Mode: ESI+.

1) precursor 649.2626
High (over 40%): 95.0490 [C6H7O+]. Mid (10 to 40%): 273.1118 [C16H17O4+],67.0543 [C5H7+]. Low (up to 10%): 587.2642,475.2130,425.1590,401.1599,299.0915,247.0959,233.1169,231.1012 [C14H15O3+],193.0858 [C11H13O3+],191.0700,181.0494 [C9H9O4+],137.0596 [C8H9O2+],96.0523,69.0335,65.0387.
Which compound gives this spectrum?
Best ion formula, uncertain: C36H41O11+. (p = 0.65). Retention time: 5.9 min.

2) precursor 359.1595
High (over 40%): 359.1595 [C19H23N2O5+ precursor],309.1075,208.0965 [C11H14NO3+ (loss of C8H9NO2)]. Mid (10 to 40%): 331.1644 [C18H23N2O4+ (loss of CO)],291.0970 [C14H15N2O5+ (loss of C5H8)],193.0727 [C10H11NO3+•],183.0888 [C9H13NO3+•]. Low (up to 10%): 310.1102,265.1182 [C13H17N2O4+ (loss of C6H6O)],210.1123 [C11H16NO3+ (loss of C8H7NO2)],209.1000,181.0860 [C10H13O3+ (loss of C9H10N2O2)],176.0704,168.0781,168.0652 [C8H10NO3+ (loss of C11H13NO2)],139.0752 [C8H11O2+],95.0490 [C6H7O+],67.0543.
Which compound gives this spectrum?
Ion C19H23N2O5+, likely [M+H]+ of C19H22N2O5; structure open. (p = 0.90). Retention time: 5.8 min.

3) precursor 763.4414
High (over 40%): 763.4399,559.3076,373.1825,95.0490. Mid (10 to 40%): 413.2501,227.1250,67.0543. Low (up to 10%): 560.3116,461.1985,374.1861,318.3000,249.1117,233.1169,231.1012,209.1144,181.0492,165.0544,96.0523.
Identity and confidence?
Low-mass fragments fit 95.0490 C6H7O+, 67.0543 C5H7+. Retention time: 6.0 min.

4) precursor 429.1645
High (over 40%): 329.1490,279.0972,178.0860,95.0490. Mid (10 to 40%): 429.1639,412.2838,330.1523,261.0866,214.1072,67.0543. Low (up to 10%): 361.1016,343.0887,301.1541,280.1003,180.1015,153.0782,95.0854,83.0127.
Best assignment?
Ranked ion formulas (unconfirmed): C22H25N2O7+ (80% of fragment height). The first would be C22H24N2O7 as [M+H]+. Assuming C22H25N2O7+: fragment formulas: 361.1016 C17H17N2O7+, 329.1490 C18H21N2O4+, 301.1541 C17H21N2O3+, 279.0972 C13H15N2O5+, 261.0866 C13H13N2O4+, 214.1072 C10H16NO4+, 180.1015 C10H14NO2+, 178.0860 C10H12NO2+, 95.0854 C7H11+, 95.0490 C6H7O+, 83.0127 C4H3O2+, 67.0543 C5H7+. Retention time: 5.8 min.

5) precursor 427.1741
High (over 40%): 95.0490 [C6H7O+]. Mid (10 to 40%): 395.1483 [C23H23O6+ (loss of CH4O)],382.1541,327.1245,232.1090 [C14H16O3+•],217.0855 [C13H13O3+],67.0543 [C5H7+]. Low (up to 10%): 427.1764 [C24H27O7+ precursor],367.1532 [C22H23O5+ (loss of C2H4O2)],327.0871,253.0855 [C16H13O3+ (loss of C8H14O4)],249.0654,233.1165 [C14H17O3+ (loss of C10H10O4)],231.1010 [C14H15O3+ (loss of C10H12O4)],203.1064 [C13H15O2+],189.0908 [C12H13O2+],165.0545 [C9H9O3+],121.0646 [C8H9O+].
Best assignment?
Ion C24H27O7+, likely [M+H]+ of C24H26O7; structure open. (p = 0.83). Retention time: 5.7 min.

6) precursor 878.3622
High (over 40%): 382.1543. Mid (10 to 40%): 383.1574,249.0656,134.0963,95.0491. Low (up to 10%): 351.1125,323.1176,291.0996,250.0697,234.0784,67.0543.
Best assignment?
Low-mass fragments fit 134.0963 C9H12N+, 95.0491 C6H7O+. Retention time: 5.8 min.

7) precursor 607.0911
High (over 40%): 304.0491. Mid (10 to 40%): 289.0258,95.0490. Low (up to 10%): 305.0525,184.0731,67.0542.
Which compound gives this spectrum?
The ion at 304.0491 would be the monomer if this is a proton-bound dimer. Low-mass fragments fit 95.0490 C6H7O+. Ranked ion formulas (unconfirmed): C18H29N2O17P2+ (95% of fragment height). Retention time: 5.9 min.

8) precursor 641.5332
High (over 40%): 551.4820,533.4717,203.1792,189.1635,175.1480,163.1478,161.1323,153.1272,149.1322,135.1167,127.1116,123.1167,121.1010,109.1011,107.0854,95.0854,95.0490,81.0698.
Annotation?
Ranked ion formulas (unconfirmed): C38H73O7+ (96% of fragment height). The first would be C38H72O7 as [M+H]+. Assuming C38H73O7+: main product ions: 551.4820 C38H63O2+, 203.1792 C15H23+, 189.1635 C14H21+, 175.1480 C13H19+, 163.1478 C12H19+, 161.1323 C12H17+, 153.1272 C10H17O+, 149.1322 C11H17+, 135.1167 C10H15+, 127.1116 C8H15O+, 123.1167 C9H15+, 121.1010 C9H13+, 109.1011 C8H13+, 107.0854 C8H11+, 95.0854 C7H11+, 95.0490 C6H7O+, 81.0698 C6H9+. Retention time: 5.8 min.

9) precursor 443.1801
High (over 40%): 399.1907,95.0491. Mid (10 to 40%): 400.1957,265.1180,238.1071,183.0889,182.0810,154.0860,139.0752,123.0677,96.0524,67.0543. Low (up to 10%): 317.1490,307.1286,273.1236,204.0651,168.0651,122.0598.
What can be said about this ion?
Losses from the precursor: CO2 to 399.1907. Ranked ion formulas (unconfirmed): C23H27N2O7+ (92% of fragment height). The first would be C23H26N2O7 as [M+H]+. Assuming C23H27N2O7+: fragments: 399.1907 C22H27N2O5+, 317.1490 C17H21N2O4+, 307.1286 C15H19N2O5+, 273.1236 C15H17N2O3+, 265.1180 C13H17N2O4+, 238.1071 C12H16NO4+, 204.0651 C11H10NO3+, 182.0810 C9H12NO3+, 168.0651 C8H10NO3+, 154.0860 C8H12NO2+, 139.0752 C8H11O2+, 122.0598 C7H8NO+, 95.0491 C6H7O+, 67.0543 C5H7+. Retention time: 5.8 min.

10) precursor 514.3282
High (over 40%): 184.0731 [C5H15NO4P+]. Mid (10 to 40%): 514.3282 [C27H49NO6P+ precursor],104.1068 [C5H14NO+],95.0490 [C6H7O+],86.0963 [C5H12N+]. Low (up to 10%): 249.1116,185.0767,124.9997 [C2H6O4P+],67.0543 [C5H7+],60.0809 [C3H10N+].
Annotation?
Best ion formula, uncertain: C27H49NO6P+. (p = 0.79). Retention time: 5.8 min.

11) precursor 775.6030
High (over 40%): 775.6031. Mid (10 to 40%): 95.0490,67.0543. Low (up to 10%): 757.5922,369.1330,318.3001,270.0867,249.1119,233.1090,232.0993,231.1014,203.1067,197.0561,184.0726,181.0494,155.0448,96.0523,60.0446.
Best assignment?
Low-mass fragments fit 155.0448 C6H7N2O3+, 95.0490 C6H7O+, 67.0543 C5H7+. Retention time: 6.0 min.

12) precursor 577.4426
High (over 40%): 577.4426 [C33H62NaO6+ precursor]. Mid (10 to 40%): 95.0490 [C6H7O+]. Low (up to 10%): 559.4316 [C33H60NaO5+ (loss of H2O)],413.2680,343.1532,287.0909,273.1115,249.1118,245.0808,231.1009,221.0806,184.0731 [C9H12O4+•],175.0751 [C11H11O2+],123.0803 [C8H11O+],96.0523,95.0854 [C7H11+],81.0699 [C6H9+],67.0543 [C5H7+].
Best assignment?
Best ion formula, uncertain: C33H62NaO6+. The call may need more than this one scan. (p = 0.55). Retention time: 5.8 min.

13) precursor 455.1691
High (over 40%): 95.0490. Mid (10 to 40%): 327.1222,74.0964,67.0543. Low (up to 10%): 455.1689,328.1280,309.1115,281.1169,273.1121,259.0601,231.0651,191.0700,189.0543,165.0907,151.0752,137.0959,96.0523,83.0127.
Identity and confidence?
Low-mass fragments fit 95.0490 C6H7O+, 74.0964 C4H12N+, 67.0543 C5H7+. Retention time: 5.7 min.

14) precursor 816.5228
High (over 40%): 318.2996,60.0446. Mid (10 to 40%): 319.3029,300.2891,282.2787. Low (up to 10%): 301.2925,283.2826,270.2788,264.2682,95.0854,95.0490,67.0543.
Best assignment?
Low-mass fragments fit 95.0490 C6H7O+, 60.0446 C2H6NO+. Retention time: 5.9 min.

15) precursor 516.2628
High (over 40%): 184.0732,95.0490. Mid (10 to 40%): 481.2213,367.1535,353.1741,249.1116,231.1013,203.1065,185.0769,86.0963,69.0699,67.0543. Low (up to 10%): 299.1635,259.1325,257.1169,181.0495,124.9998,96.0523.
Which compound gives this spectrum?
Low-mass fragments fit 95.0490 C6H7O+, 86.0963 C5H12N+, 69.0699 C5H9+, 67.0543 C5H7+. Retention time: 5.9 min.

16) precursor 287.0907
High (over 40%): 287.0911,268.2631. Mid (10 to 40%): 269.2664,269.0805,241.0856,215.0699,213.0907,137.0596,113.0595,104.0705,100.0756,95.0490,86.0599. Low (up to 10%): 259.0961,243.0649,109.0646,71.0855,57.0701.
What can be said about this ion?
Composition C16H15O5+; not identified further. Retention time: 5.7 min.

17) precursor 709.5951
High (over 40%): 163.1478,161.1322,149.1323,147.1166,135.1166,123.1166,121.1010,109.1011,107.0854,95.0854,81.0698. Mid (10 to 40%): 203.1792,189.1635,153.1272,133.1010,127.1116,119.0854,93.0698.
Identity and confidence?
Ranked ion formulas (unconfirmed): C43H81O7+ (100% of fragment height). The first would be C43H80O7 as [M+H]+. Assuming C43H81O7+: main product ions: 203.1792 C15H23+, 189.1635 C14H21+, 163.1478 C12H19+, 161.1322 C12H17+, 153.1272 C10H17O+, 149.1323 C11H17+, 147.1166 C11H15+, 135.1166 C10H15+, 133.1010 C10H13+, 127.1116 C8H15O+, 123.1166 C9H15+, 121.1010 C9H13+, 119.0854 C9H11+, 109.1011 C8H13+, 107.0854 C8H11+, 95.0854 C7H11+, 93.0698 C7H9+, 81.0698 C6H9+. Retention time: 5.8 min.

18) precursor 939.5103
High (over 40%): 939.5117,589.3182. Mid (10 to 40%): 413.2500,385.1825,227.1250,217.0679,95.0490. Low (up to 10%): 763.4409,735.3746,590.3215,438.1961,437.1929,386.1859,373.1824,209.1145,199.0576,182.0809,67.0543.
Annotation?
Low-mass fragments fit 95.0490 C6H7O+, 67.0543 C5H7+. Retention time: 5.7 min.

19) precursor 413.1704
High (over 40%): 95.0490 [C6H7O+]. Mid (10 to 40%): 249.0984 [C13H15NO4+•],248.0913 [C13H14NO4+ (loss of C9H11NO2)],67.0543 [C5H7+]. Low (up to 10%): 369.1796 [C21H25N2O4+ (loss of CO2)],319.1281 [C16H19N2O5+ (loss of C6H6O)],302.1014,277.1180,250.1065 [C13H16NO4+ (loss of C9H9NO2)],232.0949,221.1041,214.1071 [C10H16NO4+ (loss of C12H9NO2)],208.0965,182.1173,164.0702 [C9H10NO2+],96.0523,69.0698,65.0386.
Identity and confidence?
Best ion formula, uncertain: C22H25N2O6+. (p = 0.77). Retention time: 5.9 min.

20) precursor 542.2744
High (over 40%): 95.0490 [C6H7O+]. Mid (10 to 40%): 251.1276 [C14H19O4+],165.0545 [C9H9O3+],67.0543 [C5H7+]. Low (up to 10%): 479.2053 [C28H31O7+ (loss of C2H9NO)],273.1117 [C16H17O4+],249.1118,233.1170 [C14H17O3+],201.0753 [C9H13O5+],195.0287 [C9H7O5+],193.0493 [C10H9O4+],183.0653 [C9H11O4+],167.0336 [C8H7O4+],123.0803 [C8H11O+],96.0523,95.0853 [C7H11+],81.0698 [C6H9+],69.0699.
Best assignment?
Best ion formula, uncertain: C30H40NO8+. (p = 0.84). Retention time: 5.8 min.

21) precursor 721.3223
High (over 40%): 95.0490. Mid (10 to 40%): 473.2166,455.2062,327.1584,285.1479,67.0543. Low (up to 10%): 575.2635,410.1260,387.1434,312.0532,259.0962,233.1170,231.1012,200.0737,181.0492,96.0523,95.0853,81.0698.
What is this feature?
Low-mass fragments fit 95.0490 C6H7O+, 81.0698 C6H9+, 67.0543 C5H7+. Retention time: 5.8 min.

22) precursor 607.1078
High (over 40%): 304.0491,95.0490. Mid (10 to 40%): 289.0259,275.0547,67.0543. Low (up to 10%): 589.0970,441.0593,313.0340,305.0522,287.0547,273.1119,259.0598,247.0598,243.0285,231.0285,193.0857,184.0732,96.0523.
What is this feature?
Best ion formula, uncertain: C30H23O14+. Retention time: 5.9 min.

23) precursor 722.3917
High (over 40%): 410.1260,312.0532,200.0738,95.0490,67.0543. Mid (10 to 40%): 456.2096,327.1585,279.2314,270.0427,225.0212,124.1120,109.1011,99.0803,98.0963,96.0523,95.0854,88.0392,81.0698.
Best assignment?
Low-mass fragments fit 124.1120 C8H14N+, 109.1011 C8H13+, 99.0803 C6H11O+, 98.0963 C6H12N+, 95.0854 C7H11+, 95.0490 C6H7O+, 88.0392 C3H6NO2+, 81.0698 C6H9+, 67.0543 C5H7+. Retention time: 5.8 min.

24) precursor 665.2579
High (over 40%): 95.0490 [C6H7O+]. Mid (10 to 40%): 273.1117 [C16H17O4+],95.0853 [C7H11+],81.0698 [C6H9+],67.0542 [C5H7+]. Low (up to 10%): 553.2060 [C30H33O10+ (loss of C6H8O2)],385.1639 [C22H25O6+],299.0910 [C17H15O5+],291.1221 [C16H19O5+],263.0908 [C14H15O5+],249.1116 [C14H17O4+],205.0491 [C11H9O4+],193.0492 [C10H9O4+],135.1166 [C10H15+],123.0802 [C8H11O+],121.1010 [C9H13+],109.1010 [C8H13+],96.0523.
What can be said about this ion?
Best ion formula, uncertain: C36H41O12+. (p = 0.66). Retention time: 6.0 min.

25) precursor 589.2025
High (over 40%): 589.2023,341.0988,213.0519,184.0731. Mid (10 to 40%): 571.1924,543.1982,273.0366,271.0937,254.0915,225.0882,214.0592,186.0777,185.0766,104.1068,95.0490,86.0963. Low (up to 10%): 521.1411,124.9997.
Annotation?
Losses from the precursor: H2O to 571.1924, CH2O2 to 543.1982. Low-mass fragments fit 104.1068 C5H14NO+, 95.0490 C6H7O+, 86.0963 C5H12N+. Retention time: 5.7 min.

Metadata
Source given for the study: Alternaria
MS platform: Q Exactive
Material: fungal culture extract
Time: 3 weeks
Extract: ethyl acetate
Method: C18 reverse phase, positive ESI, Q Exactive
Study: Chemical and Genetic Fungal Diversity
